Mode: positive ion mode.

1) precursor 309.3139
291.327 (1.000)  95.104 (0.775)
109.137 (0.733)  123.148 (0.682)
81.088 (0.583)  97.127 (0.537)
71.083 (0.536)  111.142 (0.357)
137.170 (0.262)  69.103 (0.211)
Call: Best ion formula, uncertain: C21H41O+. Another ion of the same compound would help confirm this. Some main peaks are unassigned, so the spectrum may be mixed. Retention time: 2218 s.

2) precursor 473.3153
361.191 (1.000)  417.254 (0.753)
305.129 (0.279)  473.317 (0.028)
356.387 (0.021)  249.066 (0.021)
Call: Neutral losses: C4H8 to 417.254. Ion C29H46O3P+, likely [M+H]+ of C29H45O3P; structure open. Confidence 0.70. Retention time: 2262 s.
Chance of each structure for C29H45O3P [M+H]+: CC(C)(C)c1ccc(OP(C)(=O)Oc2ccc(C(C)(C)C)cc2C(C)(C)C)c(C(C)(C)C)c1: 30%; bis(2,4-ditert-butylphenyl) methyl phosphite, COP(Oc1ccc(C(C)(C)C)cc1C(C)(C)C)Oc1ccc(C(C)(C)C)cc1C(C)(C)C: 11%; Cc1cc(C(C)(C)C)c(OP(O)Oc2ccc(C(C)(C)C)cc2C(C)(C)C)c(C(C)(C)C)c1: 4%; Cc1cc(C(C)(C)C)cc(C(C)(C)C)c1OP(O)Oc1ccc(C(C)(C)C)cc1C(C)(C)C: 3%; not listed: 52%

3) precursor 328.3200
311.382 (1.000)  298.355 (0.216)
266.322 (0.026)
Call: Ion formula C20H42NO2+; adduct and structure open. Some main peaks are unassigned, so the spectrum may be mixed. Retention time: 2264 s.

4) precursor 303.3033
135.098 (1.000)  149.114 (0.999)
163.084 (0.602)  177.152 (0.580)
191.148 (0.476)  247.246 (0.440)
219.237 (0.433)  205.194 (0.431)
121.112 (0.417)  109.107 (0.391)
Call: Ion formula C22H39+; adduct and structure open. This scan alone may not settle the call. Some main peaks are unassigned, so the spectrum may be mixed. Retention time: 2417 s.

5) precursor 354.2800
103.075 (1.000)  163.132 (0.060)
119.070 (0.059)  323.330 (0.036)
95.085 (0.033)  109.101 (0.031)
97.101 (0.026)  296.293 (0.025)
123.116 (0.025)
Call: By mass alone: 119.070 C5H11O3+. No formula scored well. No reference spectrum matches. Retention time: 2276 s.

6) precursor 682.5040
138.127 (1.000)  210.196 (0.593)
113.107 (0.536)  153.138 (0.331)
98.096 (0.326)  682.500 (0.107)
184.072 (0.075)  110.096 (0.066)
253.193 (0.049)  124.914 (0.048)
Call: By mass alone: 153.138 C9H17N2+, 138.127 C9H16N+, 113.107 C6H13N2+, 110.096 C7H12N+, 98.096 C6H12N+. No formula scored well. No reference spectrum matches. Retention time: 2344 s.

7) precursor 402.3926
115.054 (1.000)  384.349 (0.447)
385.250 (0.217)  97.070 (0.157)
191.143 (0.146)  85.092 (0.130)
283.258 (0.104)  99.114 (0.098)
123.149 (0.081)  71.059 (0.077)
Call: Best ion formula, uncertain: C24H52NO3+. Retention time: 2449 s.

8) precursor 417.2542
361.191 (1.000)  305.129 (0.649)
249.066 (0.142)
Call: Neutral losses: C4H8 to 361.191. Ion C25H38O3P+, likely [M+H]+ of C25H37O3P; structure open. Confidence 0.90. Retention time: 2340 s.
Chance of each structure for C25H37O3P [M+H]+: CC(C)(C)c1ccc(OP(C)(=O)Oc2ccc(C(C)(C)C)cc2C(C)(C)C)cc1 (in silico): 8%; Cc1ccc(OP(O)Oc2ccc(C(C)(C)C)cc2C(C)(C)C)c(C(C)(C)C)c1: 5%; Cc1cc(C(C)(C)C)ccc1OP(O)Oc1ccc(C(C)(C)C)cc1C(C)(C)C: 4%; not listed: 83%

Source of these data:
Organism: Homo sapiens
Instrument: LTQ Orbitrap Velos
Sample: material: primary human airway epithelial cells; treatment: icMERS-CoV infection; time: 24 h; method: lipidomics LC-MS/MS positive mode, HSS T3 column, LTQ Orbitrap Velos
Dataset: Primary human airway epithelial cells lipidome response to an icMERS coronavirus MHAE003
